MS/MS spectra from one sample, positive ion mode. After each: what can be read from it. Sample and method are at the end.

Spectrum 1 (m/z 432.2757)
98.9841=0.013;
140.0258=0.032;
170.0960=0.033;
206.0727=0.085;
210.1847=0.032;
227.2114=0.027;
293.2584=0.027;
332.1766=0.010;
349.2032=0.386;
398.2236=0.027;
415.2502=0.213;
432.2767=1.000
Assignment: Precursor loses NH3 to 415.2502. Candidate ion formulas, none certain: C25H39ClN3O+ 0.72. The first would be C25H38ClN3O as [M+H]+. Under C25H39ClN3O+: main product ions: 415.2502 C25H36ClN2O+, 349.2032 C20H30ClN2O+, 293.2584 C18H33N2O+, 227.2114 C13H27N2O+, 210.1847 C13H24NO+, 206.0727 C12H13ClN+, 170.0960 C12H12N+, 140.0258 C7H7ClN+. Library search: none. It comes off at 11.5 min.

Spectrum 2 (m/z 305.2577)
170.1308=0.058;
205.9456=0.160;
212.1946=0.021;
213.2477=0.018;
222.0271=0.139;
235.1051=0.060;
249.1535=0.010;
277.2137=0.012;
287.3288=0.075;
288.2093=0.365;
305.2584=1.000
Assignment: Ion formula C19H33N2O+; adduct and structure open. This scan alone may not settle the call. It comes off at 11.5 min.

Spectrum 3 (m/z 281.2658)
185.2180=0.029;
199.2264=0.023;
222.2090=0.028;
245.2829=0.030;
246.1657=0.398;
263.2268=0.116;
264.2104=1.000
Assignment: Tentative composition C18H34NO+. What was isolated is the M+1 isotope of that ion. It comes off at 11.6 min.

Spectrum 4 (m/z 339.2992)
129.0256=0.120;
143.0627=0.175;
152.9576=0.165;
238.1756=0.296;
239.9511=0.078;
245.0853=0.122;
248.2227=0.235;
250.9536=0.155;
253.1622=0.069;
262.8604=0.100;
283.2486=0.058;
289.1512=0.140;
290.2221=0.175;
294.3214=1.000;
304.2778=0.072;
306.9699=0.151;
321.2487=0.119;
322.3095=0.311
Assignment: Ion formula C20H39N2O2+; adduct and structure open. This scan alone may not settle the call. Some main peaks are unassigned, so the spectrum may be mixed. It comes off at 11.6 min.

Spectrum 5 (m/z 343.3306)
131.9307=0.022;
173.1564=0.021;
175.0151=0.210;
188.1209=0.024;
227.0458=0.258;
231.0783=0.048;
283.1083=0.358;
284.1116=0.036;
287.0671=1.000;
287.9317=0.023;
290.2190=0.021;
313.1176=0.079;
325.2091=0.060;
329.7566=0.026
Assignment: Tentative composition C20H43N2O2+. This scan alone may not settle the call. It comes off at 11.7 min.

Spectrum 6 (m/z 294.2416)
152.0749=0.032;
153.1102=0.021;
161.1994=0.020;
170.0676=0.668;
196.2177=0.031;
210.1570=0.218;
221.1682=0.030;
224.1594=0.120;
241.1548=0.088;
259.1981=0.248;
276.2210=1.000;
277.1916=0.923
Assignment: Ion formula C18H32NO2+; adduct and structure open. This scan alone may not settle the call. Some main peaks are unassigned, so the spectrum may be mixed. It comes off at 11.8 min.

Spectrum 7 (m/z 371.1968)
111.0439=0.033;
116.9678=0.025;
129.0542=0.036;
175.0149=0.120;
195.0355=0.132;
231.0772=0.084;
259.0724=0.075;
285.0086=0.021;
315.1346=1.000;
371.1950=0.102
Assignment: Precursor loses C4H8 to 315.1346. Candidate ion formulas, none certain: C19H32O5P+ 0.33. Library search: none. It comes off at 11.8 min.

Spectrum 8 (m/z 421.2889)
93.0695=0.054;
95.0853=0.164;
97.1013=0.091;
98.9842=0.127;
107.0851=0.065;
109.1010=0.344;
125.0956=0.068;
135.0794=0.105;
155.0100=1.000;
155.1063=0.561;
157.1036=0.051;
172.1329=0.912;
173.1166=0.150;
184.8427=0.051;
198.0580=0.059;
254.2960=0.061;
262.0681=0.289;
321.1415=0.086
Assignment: By mass alone: 173.1166 C9H17O3+, 172.1329 C9H18NO2+, 155.1063 C9H15O2+, 125.0956 C8H13O+, 109.1010 C8H13+, 107.0851 C8H11+, 97.1013 C7H13+, 95.0853 C7H11+, 93.0695 C7H9+. No confident formula. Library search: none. It comes off at 11.9 min.

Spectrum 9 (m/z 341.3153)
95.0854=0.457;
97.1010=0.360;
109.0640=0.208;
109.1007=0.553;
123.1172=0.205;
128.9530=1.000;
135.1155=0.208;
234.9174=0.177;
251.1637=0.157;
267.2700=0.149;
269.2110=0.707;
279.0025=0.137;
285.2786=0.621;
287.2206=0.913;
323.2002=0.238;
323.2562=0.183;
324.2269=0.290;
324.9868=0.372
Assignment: By mass alone: 109.1007 C8H13+, 97.1010 C7H13+, 95.0854 C7H11+. No confident formula. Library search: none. It comes off at 12.1 min.

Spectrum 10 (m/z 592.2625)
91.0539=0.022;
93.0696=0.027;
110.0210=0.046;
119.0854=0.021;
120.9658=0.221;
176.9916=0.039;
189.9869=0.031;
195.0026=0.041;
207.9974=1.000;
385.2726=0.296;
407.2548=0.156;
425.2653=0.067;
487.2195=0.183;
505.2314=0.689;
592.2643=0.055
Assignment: Probably LPS 22:6, C28H44NO9P, as [M+Na]+. It comes off at 12.3 min.
Assigned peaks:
  110.0210 C3H5NNaO2+
  195.0026 C3H9NaO6P+
  207.9974 C3H8NNaO6P+
  385.2726 C25H37O3+
  505.2314 C25H39NaO7P+
  592.2643 precursor

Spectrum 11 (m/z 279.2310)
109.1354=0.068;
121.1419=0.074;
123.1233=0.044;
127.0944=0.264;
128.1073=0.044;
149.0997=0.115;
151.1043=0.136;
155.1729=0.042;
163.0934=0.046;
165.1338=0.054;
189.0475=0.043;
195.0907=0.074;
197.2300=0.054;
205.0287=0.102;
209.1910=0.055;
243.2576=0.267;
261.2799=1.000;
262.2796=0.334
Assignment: Ion formula C18H31O2+; adduct and structure open. This scan alone may not settle the call. Some main peaks are unassigned, so the spectrum may be mixed. It comes off at 12.4 min.

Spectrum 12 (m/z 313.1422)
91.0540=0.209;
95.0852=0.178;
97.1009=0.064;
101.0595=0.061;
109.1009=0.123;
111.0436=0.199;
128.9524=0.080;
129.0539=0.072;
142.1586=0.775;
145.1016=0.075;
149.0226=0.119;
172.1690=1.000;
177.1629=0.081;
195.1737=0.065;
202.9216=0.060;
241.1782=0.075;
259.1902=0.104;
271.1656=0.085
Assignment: Tentative composition C19H21O4+. This scan alone may not settle the call. It comes off at 12.5 min.

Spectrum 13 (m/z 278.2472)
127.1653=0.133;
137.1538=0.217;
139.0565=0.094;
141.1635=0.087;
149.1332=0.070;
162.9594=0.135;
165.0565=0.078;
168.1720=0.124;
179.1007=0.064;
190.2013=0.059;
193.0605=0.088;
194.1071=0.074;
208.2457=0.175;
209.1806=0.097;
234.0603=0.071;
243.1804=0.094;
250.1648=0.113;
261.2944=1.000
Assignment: Ion formula C18H32NO+; adduct and structure open. This scan alone may not settle the call. Some main peaks are unassigned, so the spectrum may be mixed. It comes off at 12.6 min.

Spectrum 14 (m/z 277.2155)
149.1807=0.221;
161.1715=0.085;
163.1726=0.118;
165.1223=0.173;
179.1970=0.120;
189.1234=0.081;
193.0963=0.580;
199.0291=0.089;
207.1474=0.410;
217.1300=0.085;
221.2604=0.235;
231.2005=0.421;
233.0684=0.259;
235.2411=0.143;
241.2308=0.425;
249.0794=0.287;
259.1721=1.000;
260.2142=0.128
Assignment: Ion formula C18H29O2+; adduct and structure open. This scan alone may not settle the call. Some main peaks are unassigned, so the spectrum may be mixed. It comes off at 12.6 min.

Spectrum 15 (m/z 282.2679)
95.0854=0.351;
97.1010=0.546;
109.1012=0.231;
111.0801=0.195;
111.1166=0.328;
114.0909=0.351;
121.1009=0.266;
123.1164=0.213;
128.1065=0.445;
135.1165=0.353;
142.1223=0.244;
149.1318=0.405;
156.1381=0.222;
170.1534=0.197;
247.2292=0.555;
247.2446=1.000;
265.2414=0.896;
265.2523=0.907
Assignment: Precursor loses NH3 to 265.2414. No confident formula. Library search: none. It comes off at 12.7 min.

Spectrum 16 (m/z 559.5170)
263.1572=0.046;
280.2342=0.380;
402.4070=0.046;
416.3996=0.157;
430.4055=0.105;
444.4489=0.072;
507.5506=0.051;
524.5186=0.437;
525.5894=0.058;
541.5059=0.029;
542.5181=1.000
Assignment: Likely inorganic or metal-containing ion. It comes off at 12.7 min.

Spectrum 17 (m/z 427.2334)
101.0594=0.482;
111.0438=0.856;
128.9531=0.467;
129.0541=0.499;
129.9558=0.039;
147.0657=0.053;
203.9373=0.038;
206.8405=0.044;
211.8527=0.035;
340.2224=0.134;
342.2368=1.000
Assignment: By mass alone: 129.0541 C6H9O3+, 111.0438 C6H7O2+, 101.0594 C5H9O2+. No confident formula. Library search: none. It comes off at 12.7 min.

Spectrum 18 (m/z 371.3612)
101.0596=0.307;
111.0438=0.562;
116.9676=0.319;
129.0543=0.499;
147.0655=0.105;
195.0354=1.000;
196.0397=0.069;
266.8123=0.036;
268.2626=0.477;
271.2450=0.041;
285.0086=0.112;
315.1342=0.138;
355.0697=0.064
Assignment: Tentative composition C22H47N2O2+. Some main peaks are unassigned, so the spectrum may be mixed. It comes off at 12.8 min.

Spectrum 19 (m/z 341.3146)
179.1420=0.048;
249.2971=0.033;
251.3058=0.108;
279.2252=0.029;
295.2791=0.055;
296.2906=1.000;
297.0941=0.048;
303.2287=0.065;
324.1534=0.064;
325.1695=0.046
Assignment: Tentative composition C20H41N2O2+. It comes off at 13.2 min.

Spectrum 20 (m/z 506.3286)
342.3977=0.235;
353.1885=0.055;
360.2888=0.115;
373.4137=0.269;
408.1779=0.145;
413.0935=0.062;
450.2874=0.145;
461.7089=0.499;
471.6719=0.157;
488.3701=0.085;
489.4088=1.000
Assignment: Tentative composition C29H47NO4P+. What was isolated is the M+2 isotope of that ion. It comes off at 13.5 min.

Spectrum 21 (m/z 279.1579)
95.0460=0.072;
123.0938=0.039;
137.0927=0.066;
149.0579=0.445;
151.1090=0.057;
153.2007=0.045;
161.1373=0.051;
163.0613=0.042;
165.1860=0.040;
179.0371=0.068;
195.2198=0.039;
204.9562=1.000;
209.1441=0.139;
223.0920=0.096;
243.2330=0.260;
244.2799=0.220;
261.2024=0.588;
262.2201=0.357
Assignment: Ion formula C16H23O4+; adduct and structure open. This scan alone may not settle the call. Some main peaks are unassigned, so the spectrum may be mixed. It comes off at 13.6 min.

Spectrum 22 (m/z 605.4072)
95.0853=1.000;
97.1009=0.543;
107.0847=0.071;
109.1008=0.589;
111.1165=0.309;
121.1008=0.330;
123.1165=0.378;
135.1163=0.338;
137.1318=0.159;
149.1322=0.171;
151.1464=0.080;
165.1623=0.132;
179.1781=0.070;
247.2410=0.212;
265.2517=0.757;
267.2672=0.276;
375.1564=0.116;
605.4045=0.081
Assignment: By mass alone: 149.1322 C11H17+, 137.1318 C10H17+, 135.1163 C10H15+, 123.1165 C9H15+, 121.1008 C9H13+, 111.1165 C8H15+, 109.1008 C8H13+, 97.1009 C7H13+, 95.0853 C7H11+. Candidate ion formulas, none certain: C41H53N2O2+ 0.15. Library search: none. It comes off at 13.6 min.

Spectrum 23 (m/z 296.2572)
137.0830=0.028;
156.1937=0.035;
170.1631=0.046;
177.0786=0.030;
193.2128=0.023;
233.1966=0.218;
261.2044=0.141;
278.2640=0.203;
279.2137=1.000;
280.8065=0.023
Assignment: Ion formula C18H34NO2+; adduct and structure open. This scan alone may not settle the call. Some main peaks are unassigned, so the spectrum may be mixed. It comes off at 13.8 min.

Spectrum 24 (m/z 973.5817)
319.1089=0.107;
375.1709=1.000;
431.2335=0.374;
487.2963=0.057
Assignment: Tentative composition C58H87O8P2+. It comes off at 13.8 min.
Chance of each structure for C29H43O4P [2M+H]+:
  CC(C)(C)c1cc2c(c(C(C)(C)C)c1)OP(=O)(O)Oc1c(cc(C(C)(C)C)cc1C(C)(C)C)C2: 30%
  other: 70%
Assigned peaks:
  319.1089 C17H20O4P+
  375.1709 C21H28O4P+
  431.2335 C25H36O4P+
  487.2963 C29H44O4P+

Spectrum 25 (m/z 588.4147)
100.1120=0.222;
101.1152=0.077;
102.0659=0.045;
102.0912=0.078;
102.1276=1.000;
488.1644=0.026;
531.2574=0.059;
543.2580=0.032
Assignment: By mass alone: 102.1276 C6H16N+, 102.0912 C5H12NO+, 100.1120 C6H14N+. No confident formula. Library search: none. It comes off at 13.9 min.

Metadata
Organism: Mus musculus
Acquired on: LTQ Orbitrap Velos
This injection: method: LC-MS/MS lipidomics, positive mode, C18 150 mm; treatment: mock (PBS); strain: C57BL/6J; material: brain cortex; time: 2 days; extract: MPLEx chloroform/methanol, lipid phase
Study: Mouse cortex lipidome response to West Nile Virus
Tags: omics, lipidomics, WNV
